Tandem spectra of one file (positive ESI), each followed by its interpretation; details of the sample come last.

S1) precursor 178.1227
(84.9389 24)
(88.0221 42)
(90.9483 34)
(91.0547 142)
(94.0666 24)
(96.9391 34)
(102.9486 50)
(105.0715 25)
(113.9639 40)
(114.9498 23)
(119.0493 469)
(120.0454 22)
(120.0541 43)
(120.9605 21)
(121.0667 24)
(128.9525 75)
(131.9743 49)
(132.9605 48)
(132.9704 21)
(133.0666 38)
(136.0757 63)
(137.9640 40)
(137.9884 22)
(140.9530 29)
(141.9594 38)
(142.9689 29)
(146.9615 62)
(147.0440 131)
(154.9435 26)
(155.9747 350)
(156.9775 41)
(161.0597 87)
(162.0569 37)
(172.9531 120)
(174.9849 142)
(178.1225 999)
Ion formula probably C11H16NO+. Elutes at 8.1 min.

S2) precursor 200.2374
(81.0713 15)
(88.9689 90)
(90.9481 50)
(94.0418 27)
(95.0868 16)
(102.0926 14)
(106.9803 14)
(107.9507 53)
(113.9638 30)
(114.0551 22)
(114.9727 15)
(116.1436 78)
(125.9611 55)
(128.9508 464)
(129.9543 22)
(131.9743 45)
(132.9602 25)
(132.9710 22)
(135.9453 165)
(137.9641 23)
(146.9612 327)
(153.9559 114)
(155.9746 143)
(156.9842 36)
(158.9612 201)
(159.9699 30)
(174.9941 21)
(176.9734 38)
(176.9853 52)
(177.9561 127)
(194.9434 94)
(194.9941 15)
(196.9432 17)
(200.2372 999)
Likely inorganic or metal-containing ion. Estimated probability 0.80. Elutes at 8.2 min.

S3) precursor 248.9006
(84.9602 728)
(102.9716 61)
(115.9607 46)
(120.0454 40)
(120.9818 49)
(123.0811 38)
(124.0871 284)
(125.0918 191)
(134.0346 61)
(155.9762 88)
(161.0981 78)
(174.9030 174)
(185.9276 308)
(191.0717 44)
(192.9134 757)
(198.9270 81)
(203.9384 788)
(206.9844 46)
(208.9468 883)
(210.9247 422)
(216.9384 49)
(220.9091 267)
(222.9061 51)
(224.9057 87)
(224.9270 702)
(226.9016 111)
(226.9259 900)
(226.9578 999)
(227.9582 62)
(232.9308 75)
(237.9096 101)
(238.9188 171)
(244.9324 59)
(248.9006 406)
Likely inorganic or metal-containing ion. Estimated probability 0.80. Elutes at 8.2 min.

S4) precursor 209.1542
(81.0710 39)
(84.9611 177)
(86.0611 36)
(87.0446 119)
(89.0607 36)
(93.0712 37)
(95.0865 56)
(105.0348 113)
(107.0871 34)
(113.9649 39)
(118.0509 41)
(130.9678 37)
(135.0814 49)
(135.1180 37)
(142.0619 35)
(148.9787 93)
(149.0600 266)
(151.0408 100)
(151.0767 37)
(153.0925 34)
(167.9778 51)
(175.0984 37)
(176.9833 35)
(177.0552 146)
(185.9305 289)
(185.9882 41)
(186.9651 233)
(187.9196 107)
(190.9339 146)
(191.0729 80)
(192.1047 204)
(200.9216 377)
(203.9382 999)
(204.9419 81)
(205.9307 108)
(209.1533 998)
Ion formula probably C13H21O2+. Some main peaks are unassigned, so the spectrum may be mixed. Elutes at 8.1 min.

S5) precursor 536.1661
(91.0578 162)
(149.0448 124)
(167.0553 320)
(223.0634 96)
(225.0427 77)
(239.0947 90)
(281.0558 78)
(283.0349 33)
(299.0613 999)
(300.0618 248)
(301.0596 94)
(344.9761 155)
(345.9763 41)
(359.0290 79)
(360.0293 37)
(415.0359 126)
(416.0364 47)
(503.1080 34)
Likely siloxane background ion. Estimated probability 0.95. Elutes at 8.2 min.

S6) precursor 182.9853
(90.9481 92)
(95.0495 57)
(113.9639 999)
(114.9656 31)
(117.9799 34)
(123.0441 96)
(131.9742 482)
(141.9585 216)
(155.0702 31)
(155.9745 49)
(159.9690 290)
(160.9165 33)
Likely inorganic or metal-containing ion. Estimated probability 0.80. Elutes at 8.1 min.

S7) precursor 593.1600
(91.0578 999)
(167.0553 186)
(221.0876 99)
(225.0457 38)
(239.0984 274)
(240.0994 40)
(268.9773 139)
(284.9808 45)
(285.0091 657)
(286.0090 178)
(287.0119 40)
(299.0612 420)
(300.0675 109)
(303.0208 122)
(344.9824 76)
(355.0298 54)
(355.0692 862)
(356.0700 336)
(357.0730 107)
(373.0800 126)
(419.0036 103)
Likely siloxane background ion. Estimated probability 0.95. Elutes at 8.1 min.

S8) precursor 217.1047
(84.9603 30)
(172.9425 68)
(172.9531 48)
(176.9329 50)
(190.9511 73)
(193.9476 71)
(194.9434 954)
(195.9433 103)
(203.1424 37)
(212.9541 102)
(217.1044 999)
Likely inorganic or metal-containing ion. Estimated probability 0.80. Elutes at 8.1 min.

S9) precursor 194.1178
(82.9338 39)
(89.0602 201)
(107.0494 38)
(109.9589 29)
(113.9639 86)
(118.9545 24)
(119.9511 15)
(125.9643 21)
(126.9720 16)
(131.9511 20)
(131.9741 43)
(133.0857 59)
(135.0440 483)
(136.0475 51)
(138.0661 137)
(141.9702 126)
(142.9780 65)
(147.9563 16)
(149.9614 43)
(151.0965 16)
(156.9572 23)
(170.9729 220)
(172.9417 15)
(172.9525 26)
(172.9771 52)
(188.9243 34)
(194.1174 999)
Ion formula C11H16NO2+; adduct and structure open. Elutes at 8.1 min.

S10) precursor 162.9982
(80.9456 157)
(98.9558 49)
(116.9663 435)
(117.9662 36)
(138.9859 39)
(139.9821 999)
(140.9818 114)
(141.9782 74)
Likely inorganic or metal-containing ion. Estimated probability 0.80. Elutes at 8.2 min.

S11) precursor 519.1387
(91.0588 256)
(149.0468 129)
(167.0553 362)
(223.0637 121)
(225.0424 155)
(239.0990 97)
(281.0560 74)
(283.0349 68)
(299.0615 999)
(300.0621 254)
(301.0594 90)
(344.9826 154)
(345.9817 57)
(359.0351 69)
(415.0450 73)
Likely siloxane background ion. Estimated probability 0.95. Elutes at 8.1 min.

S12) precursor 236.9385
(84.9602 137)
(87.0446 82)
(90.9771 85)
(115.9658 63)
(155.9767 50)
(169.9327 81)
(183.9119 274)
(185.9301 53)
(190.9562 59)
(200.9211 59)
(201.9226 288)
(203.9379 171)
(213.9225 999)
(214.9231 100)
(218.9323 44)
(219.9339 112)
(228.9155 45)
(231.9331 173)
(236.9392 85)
Likely inorganic or metal-containing ion. Estimated probability 0.80. Elutes at 8.1 min.

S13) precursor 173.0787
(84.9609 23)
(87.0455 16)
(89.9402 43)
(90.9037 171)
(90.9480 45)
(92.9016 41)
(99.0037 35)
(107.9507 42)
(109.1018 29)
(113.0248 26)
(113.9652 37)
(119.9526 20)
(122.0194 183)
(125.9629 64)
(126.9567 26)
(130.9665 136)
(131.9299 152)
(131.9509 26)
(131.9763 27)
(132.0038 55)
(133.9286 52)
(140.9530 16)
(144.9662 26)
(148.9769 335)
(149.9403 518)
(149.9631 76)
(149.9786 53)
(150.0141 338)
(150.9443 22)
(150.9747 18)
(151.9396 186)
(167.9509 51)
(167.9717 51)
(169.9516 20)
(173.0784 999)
Ion formula probably C6H14NaO4+. This spectrum alone may not be enough to confirm it. Some main peaks are unassigned, so the spectrum may be mixed. Elutes at 8.1 min.

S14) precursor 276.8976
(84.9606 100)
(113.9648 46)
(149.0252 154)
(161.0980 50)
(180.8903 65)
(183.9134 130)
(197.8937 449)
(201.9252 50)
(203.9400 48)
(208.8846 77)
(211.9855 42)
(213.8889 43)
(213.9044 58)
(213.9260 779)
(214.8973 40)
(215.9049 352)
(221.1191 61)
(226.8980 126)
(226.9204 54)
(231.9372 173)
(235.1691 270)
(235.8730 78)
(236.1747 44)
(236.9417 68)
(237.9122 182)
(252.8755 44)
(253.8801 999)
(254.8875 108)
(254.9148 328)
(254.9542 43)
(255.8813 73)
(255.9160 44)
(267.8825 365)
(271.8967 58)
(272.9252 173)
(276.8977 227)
Likely inorganic or metal-containing ion. Estimated probability 0.80. Elutes at 8.1 min.

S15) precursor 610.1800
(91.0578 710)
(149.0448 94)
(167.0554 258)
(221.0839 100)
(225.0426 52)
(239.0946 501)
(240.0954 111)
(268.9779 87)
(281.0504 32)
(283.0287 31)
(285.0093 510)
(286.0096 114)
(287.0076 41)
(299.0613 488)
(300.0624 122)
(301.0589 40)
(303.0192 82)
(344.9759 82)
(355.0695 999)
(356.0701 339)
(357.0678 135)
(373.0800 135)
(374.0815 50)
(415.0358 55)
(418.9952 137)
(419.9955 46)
Likely siloxane background ion. Estimated probability 0.95. Elutes at 8.2 min.

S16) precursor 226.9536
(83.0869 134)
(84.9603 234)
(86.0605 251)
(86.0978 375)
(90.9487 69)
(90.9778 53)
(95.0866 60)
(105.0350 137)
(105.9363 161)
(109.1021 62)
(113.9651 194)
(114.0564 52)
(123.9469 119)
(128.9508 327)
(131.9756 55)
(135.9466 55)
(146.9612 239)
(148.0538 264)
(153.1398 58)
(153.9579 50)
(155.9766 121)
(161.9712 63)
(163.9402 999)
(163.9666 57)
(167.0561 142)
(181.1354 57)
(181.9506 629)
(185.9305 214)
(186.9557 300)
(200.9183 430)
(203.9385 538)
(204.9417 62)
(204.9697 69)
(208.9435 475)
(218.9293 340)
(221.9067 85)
Likely inorganic or metal-containing ion. Estimated probability 0.80. Elutes at 8.1 min.

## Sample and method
Study organism: Homo sapiens
Instrument: Q Exactive
Preparation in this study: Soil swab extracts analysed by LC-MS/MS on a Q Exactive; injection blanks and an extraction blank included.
Sample metadata: health: pre rupture; setting: pine forest; time: 2 days since placement; treatment: corpse decomposition; material: soil beneath corpse left hip
Data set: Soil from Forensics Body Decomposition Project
Keywords: Corpse, Swab, Decomposition
